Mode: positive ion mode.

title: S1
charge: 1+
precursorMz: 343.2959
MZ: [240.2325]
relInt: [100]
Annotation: Ion formula C19H39N2O3+; adduct and structure open. Likely class: Carboxylic acids and derivatives. This scan alone may not settle the call. (p = 0.98). Eluted at 0.6 min. Energy setting: 30.
Fragment ions: 240.2325: C15H30NO+

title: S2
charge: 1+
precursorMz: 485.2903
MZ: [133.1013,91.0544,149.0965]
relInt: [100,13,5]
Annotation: [M+H]+ of C29H40O6, probably CCCc1ccc(C2OC(C(O)CO)C3OC(c4ccc(CCC)cc4)OC(CCC)C3O2)cc1. Likely class: Benzene and substituted derivatives. (p = 0.87). Eluted at 1.3 min. Energy setting: 30.
Candidates for C29H40O6 [M+H]+, with the chance of each: 87% CCCc1ccc(C2OC(C(O)CO)C3OC(c4ccc(CCC)cc4)OC(CCC)C3O2)cc1; 13% something else
Fragment ions: 149.0965: C10H13O+; 133.1013: C10H13+; 91.0544: C7H7+ benzyl/tropylium

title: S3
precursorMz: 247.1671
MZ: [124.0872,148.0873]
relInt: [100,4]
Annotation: Best ion formula, uncertain: C12H19N6+. (p = 0.74). Eluted at 1.8 min. Energy setting: 30.
Fragment ions: 124.0872: C6H10N3+

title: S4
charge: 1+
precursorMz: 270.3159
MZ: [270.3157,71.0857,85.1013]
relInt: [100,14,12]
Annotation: Ion formula C18H40N+; adduct and structure open. Likely class: Organonitrogen compounds. (p = 1.00). Eluted at 2.4 min. Energy setting: 30.
Fragment ions: 270.3157: C18H40N+ (precursor); 85.1013: C6H13+; 71.0857: C5H11+

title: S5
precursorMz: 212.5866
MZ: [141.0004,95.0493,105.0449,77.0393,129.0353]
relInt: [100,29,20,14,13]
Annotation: No formula scored well. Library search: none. The spectrum may be mixed. Eluted at 3.9 min. Energy setting: 30.

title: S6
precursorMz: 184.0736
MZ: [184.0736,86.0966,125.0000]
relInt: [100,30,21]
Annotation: Ion formula C5H15NO4P+; adduct and structure open. Possibly formed in the source. (p = 0.95). Eluted at 4.2 min. Energy setting: 30.
Fragment ions: 184.0736: C5H15NO4P+ (precursor); 125.0000: C2H6O4P+; 86.0966: C5H12N+

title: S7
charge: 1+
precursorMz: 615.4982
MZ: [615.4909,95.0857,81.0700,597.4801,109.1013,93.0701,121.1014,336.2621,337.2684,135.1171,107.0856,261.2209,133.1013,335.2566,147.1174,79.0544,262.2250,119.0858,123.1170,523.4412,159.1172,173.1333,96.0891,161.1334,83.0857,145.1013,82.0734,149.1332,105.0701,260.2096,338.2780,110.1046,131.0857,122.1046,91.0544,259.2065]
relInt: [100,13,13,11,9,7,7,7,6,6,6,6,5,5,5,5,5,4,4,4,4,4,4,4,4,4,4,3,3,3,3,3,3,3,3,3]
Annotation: Fragments with one fitting formula: 159.1172 C12H15+, 147.1174 C11H15+, 145.1013 C11H13+, 133.1013 C10H13+, 131.0857 C10H11+, 119.0858 C9H11+, 109.1013 C8H13+, 107.0856 C8H11+, 105.0701 C8H9+, 95.0857 C7H11+, 93.0701 C7H9+, 91.0544 C7H7+, 83.0857 C6H11+, 81.0700 C6H9+, 79.0544 C6H7+. Possible markers: 91.0544 (benzyl or tropylium). No formula scored well. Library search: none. Eluted at 4.3 min. Energy setting: 30.

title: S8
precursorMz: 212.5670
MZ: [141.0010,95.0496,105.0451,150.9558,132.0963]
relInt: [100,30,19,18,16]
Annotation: No formula scored well. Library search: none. The spectrum may be mixed. Eluted at 4.6 min. Energy setting: 30.

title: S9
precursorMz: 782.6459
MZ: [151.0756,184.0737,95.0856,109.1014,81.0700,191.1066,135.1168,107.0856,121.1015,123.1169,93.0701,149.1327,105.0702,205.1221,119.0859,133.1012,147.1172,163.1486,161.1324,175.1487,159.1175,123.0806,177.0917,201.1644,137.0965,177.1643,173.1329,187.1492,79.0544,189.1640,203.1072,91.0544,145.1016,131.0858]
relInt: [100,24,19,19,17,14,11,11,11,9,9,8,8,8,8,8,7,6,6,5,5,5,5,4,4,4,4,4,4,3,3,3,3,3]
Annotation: Fragments with one fitting formula: 163.1486 C12H19+, 161.1324 C12H17+, 151.0756 C9H11O2+, 149.1327 C11H17+, 147.1172 C11H15+, 133.1012 C10H13+, 119.0859 C9H11+, 109.1014 C8H13+, 107.0856 C8H11+, 105.0702 C8H9+, 95.0856 C7H11+, 93.0701 C7H9+, 81.0700 C6H9+. No formula scored well. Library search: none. Eluted at 6.1 min. Energy setting: 30.

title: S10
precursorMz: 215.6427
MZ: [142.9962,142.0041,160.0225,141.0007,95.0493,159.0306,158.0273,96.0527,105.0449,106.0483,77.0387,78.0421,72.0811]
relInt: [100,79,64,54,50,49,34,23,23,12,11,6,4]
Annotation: No formula scored well. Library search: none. The spectrum may be mixed. Eluted at 7.3 min. Energy setting: 30.

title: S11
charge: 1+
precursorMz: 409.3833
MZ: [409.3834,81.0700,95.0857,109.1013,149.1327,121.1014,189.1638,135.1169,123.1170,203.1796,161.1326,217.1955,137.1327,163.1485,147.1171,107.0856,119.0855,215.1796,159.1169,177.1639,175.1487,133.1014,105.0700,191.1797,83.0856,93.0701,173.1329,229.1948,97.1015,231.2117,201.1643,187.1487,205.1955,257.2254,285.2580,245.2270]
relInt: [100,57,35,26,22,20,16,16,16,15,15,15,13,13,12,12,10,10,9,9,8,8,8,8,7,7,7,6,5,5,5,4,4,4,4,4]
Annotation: Ion formula C30H49+; adduct and structure open. This scan alone may not settle the call. (p = 0.98). Eluted at 8.3 min. Energy setting: 30.
Fragment ions: 409.3834: C30H49+ (precursor); 285.2580: C21H33+; 245.2270: C18H29+; 231.2117: C17H27+; 229.1948: C17H25+; 217.1955: C16H25+; 215.1796: C16H23+; 205.1955: C15H25+; 203.1796: C15H23+; 201.1643: C15H21+; 191.1797: C14H23+; 189.1638: C14H21+; 187.1487: C14H19+; 177.1639: C13H21+; 175.1487: C13H19+; 173.1329: C13H17+; 163.1485: C12H19+; 161.1326: C12H17+; 159.1169: C12H15+; 149.1327: C11H17+; 147.1171: C11H15+; 137.1327: C10H17+; 133.1014: C10H13+; 119.0855: C9H11+; 109.1013: C8H13+; 107.0856: C8H11+; 105.0700: C8H9+; 97.1015: C7H13+; 95.0857: C7H11+; 93.0701: C7H9+; 83.0856: C6H11+; 81.0700: C6H9+

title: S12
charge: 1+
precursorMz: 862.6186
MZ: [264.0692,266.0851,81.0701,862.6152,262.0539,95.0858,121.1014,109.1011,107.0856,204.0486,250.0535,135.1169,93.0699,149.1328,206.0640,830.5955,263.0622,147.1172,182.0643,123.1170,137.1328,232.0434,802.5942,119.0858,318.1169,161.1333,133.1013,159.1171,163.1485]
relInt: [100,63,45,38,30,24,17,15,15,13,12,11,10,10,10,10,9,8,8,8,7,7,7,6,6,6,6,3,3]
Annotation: Fragments with one fitting formula: 149.1328 C11H17+, 147.1172 C11H15+, 137.1328 C10H17+, 133.1013 C10H13+, 119.0858 C9H11+, 109.1011 C8H13+, 107.0856 C8H11+, 95.0858 C7H11+, 93.0699 C7H9+, 81.0701 C6H9+. No formula scored well. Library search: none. Eluted at 8.8 min. Energy setting: 30.

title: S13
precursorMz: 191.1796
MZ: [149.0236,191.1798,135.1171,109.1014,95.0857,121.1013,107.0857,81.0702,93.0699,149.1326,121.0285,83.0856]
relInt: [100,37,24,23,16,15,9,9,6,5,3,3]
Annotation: Ion formula C14H23+; adduct and structure open. Eluted at 9.9 min. Energy setting: 30.

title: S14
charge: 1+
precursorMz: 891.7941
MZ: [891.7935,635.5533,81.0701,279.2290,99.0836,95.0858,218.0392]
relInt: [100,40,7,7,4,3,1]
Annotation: Fragments with one fitting formula: 95.0858 C7H11+, 81.0701 C6H9+. No formula scored well. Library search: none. Eluted at 11.6 min. Energy setting: 30.

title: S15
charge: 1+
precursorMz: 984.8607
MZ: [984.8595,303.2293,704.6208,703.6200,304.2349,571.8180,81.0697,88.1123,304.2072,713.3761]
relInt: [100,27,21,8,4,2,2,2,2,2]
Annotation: Fragments with one fitting formula: 88.1123 C5H14N+, 81.0697 C6H9+. No formula scored well. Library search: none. Eluted at 11.8 min. Energy setting: 30.

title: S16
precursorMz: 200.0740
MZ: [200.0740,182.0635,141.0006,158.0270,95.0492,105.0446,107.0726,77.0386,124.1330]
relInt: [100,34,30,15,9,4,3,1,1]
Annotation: Best ion formula, uncertain: C9H14NO2S+. (p = 0.60). Eluted at 11.9 min. Energy setting: 30.
Fragment ions: 200.0740: C9H14NO2S+ (precursor); 182.0635: C9H12NOS+; 158.0270: C6H8NO2S+; 141.0006: C6H5O2S+; 95.0492: C6H7O+; 77.0386: C6H5+

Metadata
Species: Arabidopsis thaliana
Mass spectrometer: Thermo Q Exactive HF hybrid Orbitrap
Method: lipidomics, CSH C18, positive mode
Material: plant tissue
Project: Arabidopsis Nit1 knockout metabolomics
